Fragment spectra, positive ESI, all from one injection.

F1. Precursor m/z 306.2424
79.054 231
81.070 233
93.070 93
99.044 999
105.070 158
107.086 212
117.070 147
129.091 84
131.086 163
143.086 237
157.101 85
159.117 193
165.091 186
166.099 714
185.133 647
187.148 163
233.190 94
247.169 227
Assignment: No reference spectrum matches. Ranked ion formulas (unconfirmed): C19H32NO2+ (91% of fragment height). Under C19H32NO2+: assigned ions: 247.169 C16H23O2+, 233.190 C16H25O+, 187.148 C14H19+, 165.091 C10H13O2+, 159.117 C12H15+, 157.101 C12H13+, 143.086 C11H11+, 131.086 C10H11+, 129.091 C7H13O2+, 117.070 C9H9+, 107.086 C8H11+, 105.070 C8H9+, 99.044 C5H7O2+, 93.070 C7H9+, 81.070 C6H9+, 79.054 C6H7+. Losses from the precursor: C3H9N to 247.169. Retention time: 9.1 min.

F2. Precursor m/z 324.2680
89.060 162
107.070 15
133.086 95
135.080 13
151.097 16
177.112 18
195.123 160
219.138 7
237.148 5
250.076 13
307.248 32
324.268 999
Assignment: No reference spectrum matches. No formula scored well. Fragments with one fitting formula: 107.070 C4H11O3+, 89.060 C4H9O2+. Retention time: 9.5 min.

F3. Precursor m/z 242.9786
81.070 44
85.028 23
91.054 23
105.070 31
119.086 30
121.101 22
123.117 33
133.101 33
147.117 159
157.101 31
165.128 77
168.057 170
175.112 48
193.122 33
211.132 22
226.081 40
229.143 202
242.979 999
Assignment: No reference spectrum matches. No formula scored well. Fragments with one fitting formula: 85.028 C4H5O2+. Retention time: 8.9 min.

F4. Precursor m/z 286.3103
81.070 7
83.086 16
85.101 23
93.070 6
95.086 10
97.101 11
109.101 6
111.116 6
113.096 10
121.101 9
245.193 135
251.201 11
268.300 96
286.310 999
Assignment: Ion formula probably C18H40NO+. (p = 0.68). Retention time: 10.2 min.
Assigned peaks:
- m/z 286.310 C18H40NO+ (precursor)
- m/z 268.300 C18H38N+
- m/z 113.096 C7H13O+
- m/z 111.116 C8H15+
- m/z 109.101 C8H13+
- m/z 97.101 C7H13+
- m/z 95.086 C7H11+
- m/z 85.101 C6H13+
- m/z 83.086 C6H11+
- m/z 81.070 C6H9+

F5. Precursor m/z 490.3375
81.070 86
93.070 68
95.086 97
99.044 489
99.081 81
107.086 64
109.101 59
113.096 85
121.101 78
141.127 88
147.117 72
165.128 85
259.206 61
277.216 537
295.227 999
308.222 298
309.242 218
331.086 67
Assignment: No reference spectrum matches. No formula scored well. Fragments with one fitting formula: 165.128 C11H17O+, 147.117 C11H15+, 141.127 C9H17O+, 121.101 C9H13+, 113.096 C7H13O+, 109.101 C8H13+, 107.086 C8H11+, 99.081 C6H11O+, 99.044 C5H7O2+, 95.086 C7H11+, 93.070 C7H9+, 81.070 C6H9+. Retention time: 10.0 min.

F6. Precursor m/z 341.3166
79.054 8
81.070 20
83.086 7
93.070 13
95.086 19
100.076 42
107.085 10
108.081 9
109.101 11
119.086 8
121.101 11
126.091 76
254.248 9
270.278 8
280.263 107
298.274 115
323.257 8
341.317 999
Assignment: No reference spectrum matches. Ranked ion formulas (unconfirmed): C20H41N2O2+ (93% of fragment height). Top candidate: [M+H]+ of C20H40N2O2. Under C20H41N2O2+: assigned ions: 298.274 C18H36NO2+, 280.263 C18H34NO+, 254.248 C16H32NO+, 126.091 C7H12NO+, 121.101 C9H13+, 119.086 C9H11+, 109.101 C8H13+, 108.081 C7H10N+, 107.085 C8H11+, 100.076 C5H10NO+, 95.086 C7H11+, 93.070 C7H9+, 83.086 C6H11+, 81.070 C6H9+, 79.054 C6H7+. Retention time: 9.5 min.

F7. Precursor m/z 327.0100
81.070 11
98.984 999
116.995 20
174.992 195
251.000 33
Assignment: Ion formula probably C9H19Cl3O4P+. (p = 0.80). Retention time: 9.3 min.
Possible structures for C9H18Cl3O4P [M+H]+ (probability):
- 0.39 Tris(2-chloropropyl) phosphate, CC(Cl)COP(=O)(OCC(C)Cl)OCC(C)Cl
- 0.17 Tris(1-chloro-2-propyl)phosphate, CC(CCl)OP(=O)(OC(C)CCl)OC(C)CCl
- 0.06 bis(1-chloropropan-2-yl) 2-chloropropyl phosphate, CC(Cl)COP(=O)(OC(C)CCl)OC(C)CCl
- 0.04 1-chloropropan-2-yl bis(2-chloropropyl) phosphate, CC(Cl)COP(=O)(OCC(C)Cl)OC(C)CCl
- 0.04 Tris(3-chloropropyl) phosphate, O=P(OCCCCl)(OCCCCl)OCCCCl
- 0.30 something else

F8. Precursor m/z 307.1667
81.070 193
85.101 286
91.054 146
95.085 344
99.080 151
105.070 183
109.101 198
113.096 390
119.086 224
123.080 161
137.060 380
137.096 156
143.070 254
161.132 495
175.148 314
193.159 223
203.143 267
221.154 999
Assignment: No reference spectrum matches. Ranked ion formulas (unconfirmed): C14H28O5P+ (96% of fragment height). Fragments with one fitting formula: 161.132 C12H17+, 143.070 C7H11O3+, 137.096 C9H13O+, 137.060 C8H9O2+, 123.080 C8H11O+, 119.086 C9H11+, 113.096 C7H13O+, 109.101 C8H13+, 105.070 C8H9+, 99.080 C6H11O+, 95.085 C7H11+, 91.054 C7H7+, 85.101 C6H13+, 81.070 C6H9+. Retention time: 9.9 min.

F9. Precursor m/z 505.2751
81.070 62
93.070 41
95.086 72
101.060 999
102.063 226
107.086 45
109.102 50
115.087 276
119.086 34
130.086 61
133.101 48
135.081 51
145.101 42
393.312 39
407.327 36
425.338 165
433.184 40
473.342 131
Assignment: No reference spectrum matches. No formula scored well. Fragments with one fitting formula: 135.081 C9H11O+, 130.086 C6H12NO2+, 115.087 C5H11N2O+, 109.102 C8H13+, 101.060 C5H9O2+, 95.086 C7H11+, 81.070 C6H9+. Retention time: 9.7 min.

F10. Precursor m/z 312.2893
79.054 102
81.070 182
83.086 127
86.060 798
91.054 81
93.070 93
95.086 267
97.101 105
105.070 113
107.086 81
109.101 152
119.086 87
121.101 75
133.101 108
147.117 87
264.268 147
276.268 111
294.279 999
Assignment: A weak lead: SPB 19:2;O2, C19H37NO2, [M+H]+. (p = 0.86). Retention time: 9.8 min.
Assigned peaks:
- m/z 294.279 C19H36NO+
- m/z 276.268 C19H34N+
- m/z 264.268 C18H34N+
- m/z 147.117 C11H15+
- m/z 133.101 C10H13+
- m/z 121.101 C9H13+
- m/z 119.086 C9H11+
- m/z 109.101 C8H13+
- m/z 107.086 C8H11+
- m/z 105.070 C8H9+
- m/z 97.101 C7H13+
- m/z 95.086 C7H11+
- m/z 93.070 C7H9+
- m/z 91.054 C7H7+
- m/z 86.060 C4H8NO+
- m/z 83.086 C6H11+
- m/z 81.070 C6H9+
- m/z 79.054 C6H7+

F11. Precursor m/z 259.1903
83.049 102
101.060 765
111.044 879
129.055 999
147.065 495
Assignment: Likely Mono(2-ethylhexyl) adipate, CCCCC(CC)COC(=O)CCCCC(=O)O or a close isomer (C14H26O4, [M+H]+). Class: Fatty Acyls. (p = 0.82). Retention time: 10.1 min.
Assigned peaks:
- m/z 147.065 C6H11O4+
- m/z 129.055 C6H9O3+
- m/z 111.044 C6H7O2+
- m/z 101.060 C5H9O2+
- m/z 83.049 C5H7O+
Possible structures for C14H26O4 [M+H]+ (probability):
- 0.20 Mono(2-ethylhexyl) adipate, CCCCC(CC)COC(=O)CCCCC(=O)O
- 0.04 Diisobutyl adipate, CC(C)COC(=O)CCCCC(=O)OCC(C)C
- 0.76 something else

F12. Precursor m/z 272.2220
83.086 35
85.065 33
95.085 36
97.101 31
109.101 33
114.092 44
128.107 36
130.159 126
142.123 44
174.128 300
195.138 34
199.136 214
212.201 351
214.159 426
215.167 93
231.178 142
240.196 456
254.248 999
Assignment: Composition C15H30NO3+; not identified further. A better scan would help confirm this. Retention time: 9.7 min.

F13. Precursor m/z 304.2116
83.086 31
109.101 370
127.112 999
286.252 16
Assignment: Ion C15H30NO5+, likely [M+NH4]+ of C15H26O5; structure open. (p = 0.74). Retention time: 9.1 min.
Assigned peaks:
- m/z 127.112 C8H15O+
- m/z 109.101 C8H13+

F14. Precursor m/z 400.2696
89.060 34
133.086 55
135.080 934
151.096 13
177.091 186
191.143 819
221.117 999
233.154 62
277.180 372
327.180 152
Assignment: Ion C21H38NO6+, likely [M+NH4]+ of C21H34O6; structure open. (p = 0.97). Retention time: 9.8 min.
Assigned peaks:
- m/z 327.180 C17H27O6+
- m/z 191.143 C13H19O+
- m/z 177.091 C11H13O2+
- m/z 135.080 C9H11O+
Possible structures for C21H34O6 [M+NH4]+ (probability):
- 0.10 Cc1c(CCC(=O)OCCOCCOCCO)cc(C(C)(C)C)c(O)c1C (in silico)
- 0.90 something else

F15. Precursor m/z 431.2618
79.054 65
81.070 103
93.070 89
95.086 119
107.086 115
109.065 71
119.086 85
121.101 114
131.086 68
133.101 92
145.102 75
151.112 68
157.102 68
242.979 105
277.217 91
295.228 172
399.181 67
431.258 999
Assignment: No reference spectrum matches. No formula scored well. Fragments with one fitting formula: 157.102 C12H13+, 151.112 C10H15O+, 145.102 C11H13+, 133.101 C10H13+, 131.086 C10H11+, 121.101 C9H13+, 119.086 C9H11+, 109.065 C7H9O+, 107.086 C8H11+, 95.086 C7H11+, 93.070 C7H9+, 81.070 C6H9+, 79.054 C6H7+. Retention time: 8.9 min.

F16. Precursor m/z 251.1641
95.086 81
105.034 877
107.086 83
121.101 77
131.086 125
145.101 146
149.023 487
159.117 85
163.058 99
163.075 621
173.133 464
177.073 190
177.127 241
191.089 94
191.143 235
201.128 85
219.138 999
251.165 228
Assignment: Ion C15H23O3+, likely [M+H]+ of C15H22O3; structure open. (p = 0.87). Retention time: 9.6 min.
Assigned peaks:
- m/z 251.165 C15H23O3+ (precursor)
- m/z 219.138 C14H19O2+
- m/z 201.128 C14H17O+
- m/z 191.143 C13H19O+
- m/z 177.127 C12H17O+
- m/z 173.133 C13H17+
- m/z 163.075 C10H11O2+
- m/z 159.117 C12H15+
- m/z 145.101 C11H13+
- m/z 131.086 C10H11+
- m/z 121.101 C9H13+
- m/z 107.086 C8H11+
- m/z 105.034 C7H5O+
- m/z 95.086 C7H11+

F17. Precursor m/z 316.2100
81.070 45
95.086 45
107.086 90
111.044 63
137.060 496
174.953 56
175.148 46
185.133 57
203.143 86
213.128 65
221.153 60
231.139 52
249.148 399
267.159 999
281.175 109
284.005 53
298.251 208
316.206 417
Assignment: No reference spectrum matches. No formula scored well. Fragments with one fitting formula: 111.044 C6H7O2+, 107.086 C8H11+. Retention time: 9.3 min.

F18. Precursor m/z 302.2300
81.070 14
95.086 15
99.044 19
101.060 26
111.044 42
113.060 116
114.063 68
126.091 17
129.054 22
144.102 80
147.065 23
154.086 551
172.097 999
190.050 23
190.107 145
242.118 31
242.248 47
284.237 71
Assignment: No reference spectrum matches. No formula scored well. Retention time: 9.1 min.

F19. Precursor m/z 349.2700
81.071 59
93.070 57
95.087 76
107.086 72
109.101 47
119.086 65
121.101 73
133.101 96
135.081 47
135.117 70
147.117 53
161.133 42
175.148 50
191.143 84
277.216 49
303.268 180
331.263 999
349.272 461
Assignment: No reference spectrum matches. No formula scored well. Fragments with one fitting formula: 147.117 C11H15+, 135.117 C10H15+, 133.101 C10H13+, 121.101 C9H13+, 119.086 C9H11+, 107.086 C8H11+, 93.070 C7H9+. Retention time: 10.1 min.

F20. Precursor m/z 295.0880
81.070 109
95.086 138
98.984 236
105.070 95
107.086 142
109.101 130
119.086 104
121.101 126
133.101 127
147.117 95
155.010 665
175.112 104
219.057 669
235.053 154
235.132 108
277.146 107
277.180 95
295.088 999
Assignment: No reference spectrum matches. No formula scored well. Fragments with one fitting formula: 105.070 C8H9+, 95.086 C7H11+, 81.070 C6H9+. Retention time: 9.5 min.

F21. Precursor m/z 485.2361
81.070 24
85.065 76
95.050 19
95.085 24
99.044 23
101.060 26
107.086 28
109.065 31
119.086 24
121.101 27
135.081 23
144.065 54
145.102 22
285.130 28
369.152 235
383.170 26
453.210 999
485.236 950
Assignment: Ion C22H38NaO10+, likely [M+Na]+ of C22H38O10; structure open. (p = 0.78). Retention time: 8.9 min.
Assigned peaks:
- m/z 485.236 C22H38NaO10+ (precursor)
- m/z 453.210 C21H34NaO9+
- m/z 369.152 C16H26NaO8+
- m/z 85.065 C5H9O+

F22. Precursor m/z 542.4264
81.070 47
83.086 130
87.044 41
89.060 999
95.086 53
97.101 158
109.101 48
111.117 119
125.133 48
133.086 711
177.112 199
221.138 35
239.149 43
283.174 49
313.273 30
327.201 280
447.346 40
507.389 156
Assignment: Ion C27H60NO9+, likely [M+NH4]+ of C27H56O9; structure open. (p = 0.80). Retention time: 9.6 min.
Assigned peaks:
- m/z 507.389 C27H55O8+
- m/z 327.201 C14H31O8+
- m/z 283.174 C12H27O7+
- m/z 239.149 C10H23O6+
- m/z 177.112 C8H17O4+
- m/z 133.086 C6H13O3+
- m/z 125.133 C9H17+
- m/z 111.117 C8H15+
- m/z 109.101 C8H13+
- m/z 97.101 C7H13+
- m/z 95.086 C7H11+
- m/z 89.060 C4H9O2+
- m/z 87.044 C4H7O2+
- m/z 83.086 C6H11+
- m/z 81.070 C6H9+
Possible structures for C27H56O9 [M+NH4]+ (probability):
- 0.13 CCCCCCCCCCCOCCOCCOCCOCCOCCOCCOCCOCCO
- 0.87 something else

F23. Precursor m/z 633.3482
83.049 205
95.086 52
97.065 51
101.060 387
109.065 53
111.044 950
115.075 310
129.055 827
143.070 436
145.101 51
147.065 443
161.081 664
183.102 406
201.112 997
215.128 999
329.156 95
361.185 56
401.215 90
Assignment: Ion C31H53O13+, likely [M+H]+ of C31H52O13; structure open. (p = 0.87). Retention time: 9.9 min.
Assigned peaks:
- m/z 215.128 C11H19O4+
- m/z 201.112 C10H17O4+
- m/z 183.102 C10H15O3+
- m/z 161.081 C7H13O4+
- m/z 147.065 C6H11O4+
- m/z 145.101 C11H13+
- m/z 143.070 C7H11O3+
- m/z 129.055 C6H9O3+
- m/z 115.075 C6H11O2+
- m/z 111.044 C6H7O2+
- m/z 109.065 C7H9O+
- m/z 101.060 C5H9O2+
- m/z 97.065 C6H9O+
- m/z 95.086 C7H11+
- m/z 83.049 C5H7O+

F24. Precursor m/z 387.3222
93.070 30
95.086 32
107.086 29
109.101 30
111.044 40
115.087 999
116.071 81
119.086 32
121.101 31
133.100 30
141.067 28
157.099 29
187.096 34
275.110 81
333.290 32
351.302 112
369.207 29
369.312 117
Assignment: [M+H]+ of C21H42N2O4; a weak lead is 3-hydroxyhexadecanoyl ornithine, CCCCCCCCCCCCCC(O)CC(=O)NC(CCCN)C(=O)O or something close to it. Class: Carboxylic acids and derivatives. (p = 0.60). Retention time: 9.4 min.
Assigned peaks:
- m/z 369.312 C21H41N2O3+
- m/z 351.302 C21H39N2O2+
- m/z 116.071 C5H10NO2+
- m/z 115.087 C5H11N2O+
- m/z 111.044 C6H7O2+
Possible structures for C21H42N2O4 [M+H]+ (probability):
- 0.60 3-hydroxyhexadecanoyl ornithine, CCCCCCCCCCCCCC(O)CC(=O)NC(CCCN)C(=O)O
- 0.40 something else

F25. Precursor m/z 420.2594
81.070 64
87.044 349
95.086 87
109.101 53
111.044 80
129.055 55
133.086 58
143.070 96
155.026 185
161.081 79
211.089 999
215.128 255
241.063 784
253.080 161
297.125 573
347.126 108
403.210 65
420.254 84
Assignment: Composition C20H38NO8+; not identified further. A better scan would help confirm this. Much of the strong signal is not assigned to this ion. Retention time: 9.5 min.

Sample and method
Source given for the study: environmental samples
Acquired on: Q Exactive
Material: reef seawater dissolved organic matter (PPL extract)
Extract: solid-phase extraction (PPL)
Setting: coral reef, Moorea
Project: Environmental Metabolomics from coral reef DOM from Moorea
